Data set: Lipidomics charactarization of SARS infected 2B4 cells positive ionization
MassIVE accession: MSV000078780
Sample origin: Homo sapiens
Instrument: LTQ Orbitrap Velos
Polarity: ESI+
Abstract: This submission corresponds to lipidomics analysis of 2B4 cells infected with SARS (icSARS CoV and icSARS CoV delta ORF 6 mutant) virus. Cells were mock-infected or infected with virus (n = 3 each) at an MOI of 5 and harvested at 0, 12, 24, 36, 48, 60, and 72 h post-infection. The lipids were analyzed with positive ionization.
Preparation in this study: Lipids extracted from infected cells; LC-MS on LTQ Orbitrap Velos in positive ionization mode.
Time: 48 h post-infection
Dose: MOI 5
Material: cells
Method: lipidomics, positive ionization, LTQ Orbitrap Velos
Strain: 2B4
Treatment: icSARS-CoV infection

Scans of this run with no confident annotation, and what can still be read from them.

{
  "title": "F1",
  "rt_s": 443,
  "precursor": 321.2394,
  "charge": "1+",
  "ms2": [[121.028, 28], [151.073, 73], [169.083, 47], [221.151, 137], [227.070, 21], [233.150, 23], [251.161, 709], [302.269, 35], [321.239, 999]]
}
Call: Formula candidates: C18H34NaO3+, score 0.21. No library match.

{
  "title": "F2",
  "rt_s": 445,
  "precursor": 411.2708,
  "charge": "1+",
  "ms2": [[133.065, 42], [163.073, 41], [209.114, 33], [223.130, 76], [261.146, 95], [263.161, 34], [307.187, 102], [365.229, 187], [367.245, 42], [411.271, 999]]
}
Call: Mass differences fit C2H6O to 365.229. No formula scored well. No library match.

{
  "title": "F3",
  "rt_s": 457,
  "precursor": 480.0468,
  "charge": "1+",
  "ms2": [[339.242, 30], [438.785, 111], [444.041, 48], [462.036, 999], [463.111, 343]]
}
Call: Likely inorganic or metal-containing ion. This scan alone may not settle the call.

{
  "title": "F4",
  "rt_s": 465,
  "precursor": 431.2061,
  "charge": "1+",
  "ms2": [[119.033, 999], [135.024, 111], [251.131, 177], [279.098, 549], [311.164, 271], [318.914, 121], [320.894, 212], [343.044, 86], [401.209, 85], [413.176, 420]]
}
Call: Ion formula C24H31O7+; adduct and structure open. This scan alone may not settle the call. Some main peaks are unassigned, so the spectrum may be mixed.

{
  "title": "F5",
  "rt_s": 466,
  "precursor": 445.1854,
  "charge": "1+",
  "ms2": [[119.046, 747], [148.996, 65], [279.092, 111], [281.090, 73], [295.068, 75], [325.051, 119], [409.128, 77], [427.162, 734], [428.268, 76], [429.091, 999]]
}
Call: Ion formula C24H29O8+; adduct and structure open. This scan alone may not settle the call. Some main peaks are unassigned, so the spectrum may be mixed.

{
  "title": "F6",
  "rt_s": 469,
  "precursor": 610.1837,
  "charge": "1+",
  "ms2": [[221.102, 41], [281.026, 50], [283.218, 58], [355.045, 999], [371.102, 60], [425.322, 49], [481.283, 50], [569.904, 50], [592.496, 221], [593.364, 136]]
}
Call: Likely siloxane background ion. This scan alone may not settle the call.

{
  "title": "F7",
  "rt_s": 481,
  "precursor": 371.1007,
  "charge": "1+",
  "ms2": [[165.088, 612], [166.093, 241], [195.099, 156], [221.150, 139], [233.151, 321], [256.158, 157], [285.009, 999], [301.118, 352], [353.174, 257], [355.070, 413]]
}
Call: No formula scored well. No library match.

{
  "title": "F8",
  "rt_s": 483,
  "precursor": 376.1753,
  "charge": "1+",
  "ms2": [[91.054, 999, "C7H7+"], [105.033, 108, "C7H5O+"], [107.049, 194, "C7H7O+"], [111.044, 64, "C6H7O2+"], [129.055, 235, "C6H9O3+"], [147.065, 573, "C6H11O4+"], [191.105, 171], [209.117, 216, "C12H17O3+"], [287.137, 256, "C13H21NO6+•"], [340.250, 99]]
}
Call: Ion formula probably C20H26NO6+.

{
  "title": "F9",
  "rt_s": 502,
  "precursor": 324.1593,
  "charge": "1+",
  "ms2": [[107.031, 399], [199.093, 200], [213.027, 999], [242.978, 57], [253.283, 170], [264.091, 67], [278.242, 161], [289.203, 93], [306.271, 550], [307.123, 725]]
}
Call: Ion formula probably C20H22NO3+. This scan alone may not settle the call. Some main peaks are unassigned, so the spectrum may be mixed.

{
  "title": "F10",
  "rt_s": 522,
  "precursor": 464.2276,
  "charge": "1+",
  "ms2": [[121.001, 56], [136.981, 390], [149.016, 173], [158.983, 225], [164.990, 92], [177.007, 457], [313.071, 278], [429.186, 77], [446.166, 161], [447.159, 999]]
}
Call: Ion formula probably C24H34NO8+. This scan alone may not settle the call. Some main peaks are unassigned, so the spectrum may be mixed.

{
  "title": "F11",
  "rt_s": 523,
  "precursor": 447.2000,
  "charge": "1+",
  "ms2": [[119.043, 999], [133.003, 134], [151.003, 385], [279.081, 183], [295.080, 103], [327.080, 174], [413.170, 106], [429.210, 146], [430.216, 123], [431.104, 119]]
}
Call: Ion formula C24H31O8+; adduct and structure open. This scan alone may not settle the call. Some main peaks are unassigned, so the spectrum may be mixed.

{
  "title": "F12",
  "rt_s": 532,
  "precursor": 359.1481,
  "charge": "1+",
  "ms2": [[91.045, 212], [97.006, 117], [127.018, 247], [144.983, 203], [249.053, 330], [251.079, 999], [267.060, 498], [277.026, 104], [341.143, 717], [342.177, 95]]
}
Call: Ion formula C20H23O6+; adduct and structure open. This scan alone may not settle the call. Some main peaks are unassigned, so the spectrum may be mixed.

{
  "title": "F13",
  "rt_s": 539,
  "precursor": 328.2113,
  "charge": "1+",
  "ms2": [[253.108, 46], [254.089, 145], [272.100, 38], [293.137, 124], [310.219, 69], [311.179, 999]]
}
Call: Ion formula C17H30NO5+; adduct and structure open. This scan alone may not settle the call. Some main peaks are unassigned, so the spectrum may be mixed.

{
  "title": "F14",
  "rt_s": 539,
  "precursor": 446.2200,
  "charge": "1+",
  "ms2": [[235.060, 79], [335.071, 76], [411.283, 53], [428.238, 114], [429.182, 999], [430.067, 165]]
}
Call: Formula candidates: C21H36NO7S+, score 0.09. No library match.

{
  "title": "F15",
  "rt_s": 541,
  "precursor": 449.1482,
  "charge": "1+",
  "ms2": [[119.086, 70, "C9H11+"], [260.993, 84, "C5H11O8P2+"], [337.023, 728, "C11H15O8P2+"], [393.086, 999, "C15H23O8P2+"], [449.148, 110, "C19H31O8P2+ precursor"]]
}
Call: Ion formula probably C19H31O8P2+. This scan alone may not settle the call.
Structure candidates for C19H30O8P2 [M+H]+, most likely first: CC(C)(C)c1ccc(OP2(=O)OCC3(COP(=O)(O)OC3)CO2)c(C(C)(C)C)c1 (32%); something else (68%)

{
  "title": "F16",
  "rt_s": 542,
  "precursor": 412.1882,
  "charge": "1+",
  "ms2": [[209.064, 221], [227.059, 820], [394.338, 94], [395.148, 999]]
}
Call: Ion formula C21H31ClNO5+; adduct and structure open. This scan alone may not settle the call. Some main peaks are unassigned, so the spectrum may be mixed.

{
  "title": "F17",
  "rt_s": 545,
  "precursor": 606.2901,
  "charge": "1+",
  "ms2": [[113.060, 999, "C6H9O2+"], [133.065, 47, "C9H9O+"], [135.080, 90, "C9H11O+"], [173.096, 272, "C12H13O+"], [209.117, 360, "C12H17O3+"], [517.242, 31]]
}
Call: Likely formula C31H40O11 ([M+NH4]+, ion C31H44NO11+). Likely class: Benzene and substituted derivatives.

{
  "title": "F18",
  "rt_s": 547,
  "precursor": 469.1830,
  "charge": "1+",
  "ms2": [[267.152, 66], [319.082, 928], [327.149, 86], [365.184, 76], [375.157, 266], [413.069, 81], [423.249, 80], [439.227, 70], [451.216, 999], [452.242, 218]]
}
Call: Ion formula probably C24H30NaO8+.

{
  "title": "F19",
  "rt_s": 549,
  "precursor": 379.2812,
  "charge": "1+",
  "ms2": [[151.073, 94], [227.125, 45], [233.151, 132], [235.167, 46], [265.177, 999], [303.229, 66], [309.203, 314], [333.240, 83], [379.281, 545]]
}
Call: Formula candidates: C21H40NaO4+, score 0.22. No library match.

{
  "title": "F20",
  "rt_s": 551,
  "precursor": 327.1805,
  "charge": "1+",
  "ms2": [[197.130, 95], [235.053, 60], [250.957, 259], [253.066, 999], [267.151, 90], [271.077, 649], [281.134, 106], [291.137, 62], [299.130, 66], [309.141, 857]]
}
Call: Ion formula probably C17H27O6+. This scan alone may not settle the call. Some main peaks are unassigned, so the spectrum may be mixed.

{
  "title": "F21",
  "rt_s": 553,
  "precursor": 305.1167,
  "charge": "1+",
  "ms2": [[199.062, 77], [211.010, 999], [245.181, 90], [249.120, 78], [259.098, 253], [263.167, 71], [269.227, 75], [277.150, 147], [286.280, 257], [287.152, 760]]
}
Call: Ion formula probably C20H17O3+. This scan alone may not settle the call. Some main peaks are unassigned, so the spectrum may be mixed.

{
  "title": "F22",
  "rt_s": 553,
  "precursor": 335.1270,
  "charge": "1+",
  "ms2": [[107.049, 107, "C7H7O+"], [119.049, 109, "C8H7O+"], [213.091, 521, "C14H13O2+"], [223.075, 125, "C15H11O2+"], [233.078, 140], [241.086, 999, "C15H13O3+"], [265.177, 406], [317.081, 220], [317.175, 119], [335.122, 222]]
}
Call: Ion formula probably C21H19O4+.

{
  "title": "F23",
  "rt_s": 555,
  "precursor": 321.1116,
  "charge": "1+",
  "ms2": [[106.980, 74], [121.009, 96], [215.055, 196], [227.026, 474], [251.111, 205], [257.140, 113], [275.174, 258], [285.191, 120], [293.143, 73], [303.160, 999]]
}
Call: Ion formula C20H17O4+; adduct and structure open. This scan alone may not settle the call. Some main peaks are unassigned, so the spectrum may be mixed.

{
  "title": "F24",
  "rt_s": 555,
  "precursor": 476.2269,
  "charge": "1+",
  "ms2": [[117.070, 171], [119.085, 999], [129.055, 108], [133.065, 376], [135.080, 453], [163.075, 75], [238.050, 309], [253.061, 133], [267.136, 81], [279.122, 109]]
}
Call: Formula candidates: C25H34NO8+, score 0.76. If C25H34NO8+: peaks explained: 279.122 C15H19O5+, 267.136 C18H19O2+, 238.050 C14H8NO3+, 163.075 C10H11O2+, 135.080 C9H11O+, 133.065 C9H9O+, 129.055 C6H9O3+, 119.085 C9H11+, 117.070 C9H9+. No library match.

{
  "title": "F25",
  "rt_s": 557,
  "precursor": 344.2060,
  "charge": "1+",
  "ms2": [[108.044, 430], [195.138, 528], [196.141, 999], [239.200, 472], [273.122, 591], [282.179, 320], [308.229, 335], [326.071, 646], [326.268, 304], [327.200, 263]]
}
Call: Ion formula probably C17H30NO6+. This scan alone may not settle the call.

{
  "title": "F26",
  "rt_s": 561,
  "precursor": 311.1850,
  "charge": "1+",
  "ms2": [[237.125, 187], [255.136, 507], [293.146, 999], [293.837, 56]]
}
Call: Ion formula probably C17H27O5+. This scan alone may not settle the call. Some main peaks are unassigned, so the spectrum may be mixed.

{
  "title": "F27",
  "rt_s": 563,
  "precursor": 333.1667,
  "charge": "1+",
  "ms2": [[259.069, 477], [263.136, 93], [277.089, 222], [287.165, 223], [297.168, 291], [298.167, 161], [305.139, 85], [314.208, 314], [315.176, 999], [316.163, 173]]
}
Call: Ion formula probably C17H26NaO5+. This scan alone may not settle the call. Some main peaks are unassigned, so the spectrum may be mixed.

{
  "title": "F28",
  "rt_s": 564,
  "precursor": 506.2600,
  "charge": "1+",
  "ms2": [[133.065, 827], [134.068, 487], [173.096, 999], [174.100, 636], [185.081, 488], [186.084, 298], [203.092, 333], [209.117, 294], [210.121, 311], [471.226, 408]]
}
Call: No formula scored well. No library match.

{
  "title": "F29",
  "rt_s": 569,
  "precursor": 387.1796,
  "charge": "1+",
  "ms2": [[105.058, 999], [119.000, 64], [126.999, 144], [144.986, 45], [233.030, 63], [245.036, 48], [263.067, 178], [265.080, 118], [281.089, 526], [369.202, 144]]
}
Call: Ion formula probably C22H27O6+. This scan alone may not settle the call. Some main peaks are unassigned, so the spectrum may be mixed.

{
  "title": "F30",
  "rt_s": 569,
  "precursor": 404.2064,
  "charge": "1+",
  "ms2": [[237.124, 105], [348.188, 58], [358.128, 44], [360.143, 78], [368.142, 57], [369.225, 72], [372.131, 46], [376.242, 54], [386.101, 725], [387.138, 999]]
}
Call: Ion formula probably C22H30NO6+. This scan alone may not settle the call. Some main peaks are unassigned, so the spectrum may be mixed.

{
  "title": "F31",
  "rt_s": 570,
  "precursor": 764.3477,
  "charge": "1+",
  "ms2": [[101.023, 135, "C4H5O3+"], [113.060, 999, "C6H9O2+"], [133.065, 83, "C9H9O+"], [135.080, 108, "C9H11O+"], [159.065, 114, "C7H11O4+"], [173.096, 513, "C12H13O+"], [175.060, 77, "C7H11O5+"], [191.107, 73, "C12H15O2+"], [209.118, 70, "C12H17O3+"], [305.154, 78, "C21H21O2+"]]
}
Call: Likely formula C38H50O15 ([M+NH4]+, ion C38H54NO15+).

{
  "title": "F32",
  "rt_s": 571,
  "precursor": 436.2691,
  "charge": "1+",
  "ms2": [[108.044, 56], [135.080, 130, "C9H11O+"], [209.117, 999, "C12H17O3+"], [251.164, 39]]
}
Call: [M+NH4]+ of C24H34O6, probably CC(C)OCC(O)COc1ccc(C(C)(C)c2ccc(OCC(O)CO)cc2)cc1. Likely class: Benzene and substituted derivatives.
Structure candidates for C24H34O6 [M+NH4]+, most likely first: CC(C)OCC(O)COc1ccc(C(C)(C)c2ccc(OCC(O)CO)cc2)cc1 (78%); something else (22%)

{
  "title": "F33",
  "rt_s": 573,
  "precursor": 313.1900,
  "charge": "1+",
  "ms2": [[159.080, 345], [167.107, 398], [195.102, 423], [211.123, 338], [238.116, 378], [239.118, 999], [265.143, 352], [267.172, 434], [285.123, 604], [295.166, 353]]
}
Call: No formula scored well. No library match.

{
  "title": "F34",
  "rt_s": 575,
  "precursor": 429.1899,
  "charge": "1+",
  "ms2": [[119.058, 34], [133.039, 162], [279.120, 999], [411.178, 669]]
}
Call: Ion formula C24H29O7+; adduct and structure open. This scan alone may not settle the call.
